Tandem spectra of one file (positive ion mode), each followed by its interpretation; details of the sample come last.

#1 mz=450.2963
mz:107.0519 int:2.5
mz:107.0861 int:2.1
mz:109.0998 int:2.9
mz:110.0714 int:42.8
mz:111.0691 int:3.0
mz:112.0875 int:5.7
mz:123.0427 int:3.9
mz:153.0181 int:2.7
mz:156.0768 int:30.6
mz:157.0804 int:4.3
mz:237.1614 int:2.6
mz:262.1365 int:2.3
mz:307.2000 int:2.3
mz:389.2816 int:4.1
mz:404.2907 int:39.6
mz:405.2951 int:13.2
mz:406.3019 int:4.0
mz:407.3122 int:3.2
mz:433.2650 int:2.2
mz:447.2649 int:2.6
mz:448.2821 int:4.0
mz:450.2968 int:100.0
Precursor loses CH2O2 to 404.2907. C24H40N3O5+; most likely C24H39N3O5 as [M+H]+. No structure assigned. Class: Carboxylic acids and derivatives. Retention time: 256 s.

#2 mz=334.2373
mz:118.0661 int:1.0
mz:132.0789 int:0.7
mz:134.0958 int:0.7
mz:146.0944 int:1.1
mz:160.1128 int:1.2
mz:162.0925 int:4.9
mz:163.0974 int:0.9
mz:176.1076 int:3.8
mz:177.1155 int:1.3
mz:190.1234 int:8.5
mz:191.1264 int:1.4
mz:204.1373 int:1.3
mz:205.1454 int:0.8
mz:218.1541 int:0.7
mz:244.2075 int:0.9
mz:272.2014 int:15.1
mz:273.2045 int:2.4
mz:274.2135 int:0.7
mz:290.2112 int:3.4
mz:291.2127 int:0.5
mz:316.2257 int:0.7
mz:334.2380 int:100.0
C20H32NO3+; most likely C20H31NO3 as [M+H]+. No structure assigned. Retention time: 259 s.

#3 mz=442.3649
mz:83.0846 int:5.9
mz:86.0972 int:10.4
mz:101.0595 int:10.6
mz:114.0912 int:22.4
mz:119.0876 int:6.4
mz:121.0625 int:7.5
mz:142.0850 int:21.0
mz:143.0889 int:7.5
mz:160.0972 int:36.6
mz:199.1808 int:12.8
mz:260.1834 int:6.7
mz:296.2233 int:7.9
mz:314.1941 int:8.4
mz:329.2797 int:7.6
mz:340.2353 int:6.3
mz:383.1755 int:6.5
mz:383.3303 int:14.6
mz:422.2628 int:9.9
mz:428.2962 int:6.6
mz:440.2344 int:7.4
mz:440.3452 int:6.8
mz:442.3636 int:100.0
Best ion formula, uncertain: C24H48N3O4+. A better scan would help confirm this. Retention time: 259 s.

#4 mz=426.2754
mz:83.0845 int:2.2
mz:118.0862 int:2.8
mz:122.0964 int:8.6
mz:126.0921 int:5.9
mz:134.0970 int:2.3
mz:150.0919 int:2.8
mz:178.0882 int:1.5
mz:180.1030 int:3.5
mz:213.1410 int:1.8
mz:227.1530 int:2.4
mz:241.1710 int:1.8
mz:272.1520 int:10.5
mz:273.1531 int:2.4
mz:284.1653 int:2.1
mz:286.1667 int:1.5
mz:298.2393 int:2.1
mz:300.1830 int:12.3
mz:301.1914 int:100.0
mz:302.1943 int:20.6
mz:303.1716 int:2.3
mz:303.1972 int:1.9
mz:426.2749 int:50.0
Assigned ions: 301.1914 C18H25N2O2+, 126.0921 C7H12NO+, 122.0964 C8H12N+. Best ion formula, uncertain: C25H36N3O3+. Retention time: 267 s.

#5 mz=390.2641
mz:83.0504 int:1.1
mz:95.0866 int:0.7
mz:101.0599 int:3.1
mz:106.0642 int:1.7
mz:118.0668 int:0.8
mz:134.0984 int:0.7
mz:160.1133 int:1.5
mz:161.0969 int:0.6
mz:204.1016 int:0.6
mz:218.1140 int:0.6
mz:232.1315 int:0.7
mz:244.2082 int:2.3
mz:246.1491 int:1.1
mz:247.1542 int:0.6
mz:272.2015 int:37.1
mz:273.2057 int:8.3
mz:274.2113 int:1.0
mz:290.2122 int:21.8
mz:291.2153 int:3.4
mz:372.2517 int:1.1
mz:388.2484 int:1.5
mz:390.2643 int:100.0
C23H36NO4+; most likely C23H35NO4 as [M+H]+. No structure assigned. Retention time: 272 s.

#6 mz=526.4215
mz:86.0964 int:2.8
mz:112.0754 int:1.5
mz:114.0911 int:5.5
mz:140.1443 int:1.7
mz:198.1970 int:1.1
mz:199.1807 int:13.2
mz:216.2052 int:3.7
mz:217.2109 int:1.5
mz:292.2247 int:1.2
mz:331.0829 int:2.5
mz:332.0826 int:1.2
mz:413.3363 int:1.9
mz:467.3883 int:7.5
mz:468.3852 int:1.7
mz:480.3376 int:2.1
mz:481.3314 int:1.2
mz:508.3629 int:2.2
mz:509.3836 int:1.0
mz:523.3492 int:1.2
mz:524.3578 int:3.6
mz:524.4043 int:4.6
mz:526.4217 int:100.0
Best ion formula, uncertain: C29H56N3O5+. The call may need more than this one scan. Retention time: 275 s.

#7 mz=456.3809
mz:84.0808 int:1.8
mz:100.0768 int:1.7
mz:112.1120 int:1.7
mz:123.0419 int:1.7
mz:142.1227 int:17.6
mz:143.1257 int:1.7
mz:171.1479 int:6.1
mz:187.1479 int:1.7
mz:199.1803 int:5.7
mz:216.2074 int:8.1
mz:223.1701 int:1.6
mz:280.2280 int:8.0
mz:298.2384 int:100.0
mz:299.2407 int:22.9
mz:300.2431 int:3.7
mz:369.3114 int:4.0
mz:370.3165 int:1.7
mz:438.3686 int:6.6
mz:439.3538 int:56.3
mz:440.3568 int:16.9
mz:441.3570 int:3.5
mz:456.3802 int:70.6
Precursor loses NH3 to 439.3538. C25H50N3O4+; most likely C25H49N3O4 as [M+H]+. No structure assigned. Class: Fatty Acyls. Retention time: 278 s.

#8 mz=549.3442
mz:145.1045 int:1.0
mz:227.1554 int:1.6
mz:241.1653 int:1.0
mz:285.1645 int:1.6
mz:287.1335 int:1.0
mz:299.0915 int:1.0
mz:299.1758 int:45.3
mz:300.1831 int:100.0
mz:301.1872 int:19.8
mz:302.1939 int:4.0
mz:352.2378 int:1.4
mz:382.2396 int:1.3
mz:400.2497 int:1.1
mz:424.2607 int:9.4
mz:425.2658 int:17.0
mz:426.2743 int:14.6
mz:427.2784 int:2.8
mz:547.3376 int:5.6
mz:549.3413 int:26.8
Formula candidates: C32H45N4O4+ (83% of fragment height). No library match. Retention time: 280 s.

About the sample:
Organism or sample type: Ceratotherium simum simum
Instrument: maXis
Preparation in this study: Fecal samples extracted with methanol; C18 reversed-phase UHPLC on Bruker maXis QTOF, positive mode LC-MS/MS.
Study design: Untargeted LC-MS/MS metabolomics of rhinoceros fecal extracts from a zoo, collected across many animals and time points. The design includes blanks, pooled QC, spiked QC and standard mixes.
Material: feces
Method: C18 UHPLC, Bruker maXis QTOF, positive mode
Extract: methanol
Project: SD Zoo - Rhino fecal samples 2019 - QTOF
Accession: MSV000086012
